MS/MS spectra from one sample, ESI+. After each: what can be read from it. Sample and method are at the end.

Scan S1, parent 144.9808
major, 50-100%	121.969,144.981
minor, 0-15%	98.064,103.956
Likely inorganic or metal-containing ion. It comes off at 5.0 min.

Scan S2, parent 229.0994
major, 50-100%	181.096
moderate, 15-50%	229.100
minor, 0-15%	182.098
[M+H]+ of C10H16N2O2S; a weak lead is cyclo(methionylpropyl), CSCCC1NC(=O)C2CCCN2C1=O or something close to it. It comes off at 2.3 min.
Peak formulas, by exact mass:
- 229.100 C10H17N2O2S+ precursor
- 181.096 C9H13N2O2+ (loss of CH4S)
Candidates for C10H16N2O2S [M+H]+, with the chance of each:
- 0.58 cyclo(methionylpropyl), CSCCC1NC(=O)C2CCCN2C1=O
- 0.42 something else

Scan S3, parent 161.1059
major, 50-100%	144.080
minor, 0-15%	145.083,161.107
C10H13N2+; most likely C10H12N2 as [M+H]+. No structure assigned. It comes off at 1.2 min.
Peak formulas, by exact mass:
- 161.107 C10H13N2+ precursor
- 144.080 C10H10N+ (loss of NH3)
Candidates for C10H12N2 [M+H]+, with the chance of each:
- 0.20 Tryptamine, NCCc1c[nH]c2ccccc12
- 0.80 something else

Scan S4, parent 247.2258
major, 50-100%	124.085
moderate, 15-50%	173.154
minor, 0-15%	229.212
Best ion formula, uncertain: C14H31O3+. This ion alone may not settle the call. It comes off at 7.0 min.

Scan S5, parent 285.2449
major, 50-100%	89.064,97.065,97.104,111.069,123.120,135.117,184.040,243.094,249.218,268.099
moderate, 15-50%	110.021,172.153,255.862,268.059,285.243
Best ion formula, uncertain: C17H33O3+. A better scan would help confirm this. It comes off at 6.2 min.

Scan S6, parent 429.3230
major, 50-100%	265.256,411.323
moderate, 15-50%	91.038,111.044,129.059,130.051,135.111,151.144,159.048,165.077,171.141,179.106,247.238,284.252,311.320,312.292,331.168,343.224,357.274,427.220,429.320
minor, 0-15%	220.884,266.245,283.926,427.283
Best ion formula, uncertain: C24H45O6+. A better scan would help confirm this. Much of the strong signal is not assigned to this ion. It comes off at 7.0 min.

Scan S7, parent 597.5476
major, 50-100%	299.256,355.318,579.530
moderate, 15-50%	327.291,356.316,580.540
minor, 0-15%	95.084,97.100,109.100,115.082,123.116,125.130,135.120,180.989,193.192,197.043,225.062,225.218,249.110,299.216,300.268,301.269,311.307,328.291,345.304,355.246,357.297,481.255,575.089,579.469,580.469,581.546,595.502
Best ion formula, uncertain: C37H73O5+. It comes off at 9.8 min.
Peak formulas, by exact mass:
- 579.530 C37H71O4+ (loss of H2O)
- 357.297 C21H41O4+
- 355.318 C22H43O3+
- 327.291 C20H39O3+
- 299.256 C18H35O3+
- 123.116 C9H15+
- 109.100 C8H13+
- 97.100 C7H13+
- 95.084 C7H11+

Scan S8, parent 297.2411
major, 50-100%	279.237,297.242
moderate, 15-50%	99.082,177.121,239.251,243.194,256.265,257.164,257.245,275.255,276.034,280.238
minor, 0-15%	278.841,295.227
The ion is C18H33O3+. A better scan would help confirm this. Much of the strong signal is not assigned to this ion. It comes off at 5.3 min.

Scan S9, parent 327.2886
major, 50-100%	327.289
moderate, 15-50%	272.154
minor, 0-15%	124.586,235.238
Best ion formula, uncertain: C20H39O3+. Possibly formed in the source. It comes off at 9.3 min.

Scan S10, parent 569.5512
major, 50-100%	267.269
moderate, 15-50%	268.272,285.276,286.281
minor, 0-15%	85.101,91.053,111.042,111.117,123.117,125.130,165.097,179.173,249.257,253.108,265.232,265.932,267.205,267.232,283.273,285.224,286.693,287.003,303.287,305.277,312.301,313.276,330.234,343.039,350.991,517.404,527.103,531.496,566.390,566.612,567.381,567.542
Best ion formula, uncertain: C36H73O4+. It comes off at 8.2 min.
Peak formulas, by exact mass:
- 313.276 C19H37O3+
- 303.287 C18H39O3+
- 285.276 C18H37O2+
- 267.269 C18H35O+
- 267.232 C17H31O2+
- 249.257 C18H33+
- 123.117 C9H15+
- 111.117 C8H15+
- 111.042 C6H7O2+
- 91.053 C7H7+
- 85.101 C6H13+

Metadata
Source: Staphylococcus epidermidis
Instrument: maXis
Run details: material: bacterial culture supernatant extract; setting: healthy human skin isolate; medium: Tryptic Soy Broth; extract: methanol
Data set: Staphylococcus healthy skin isolates
Repository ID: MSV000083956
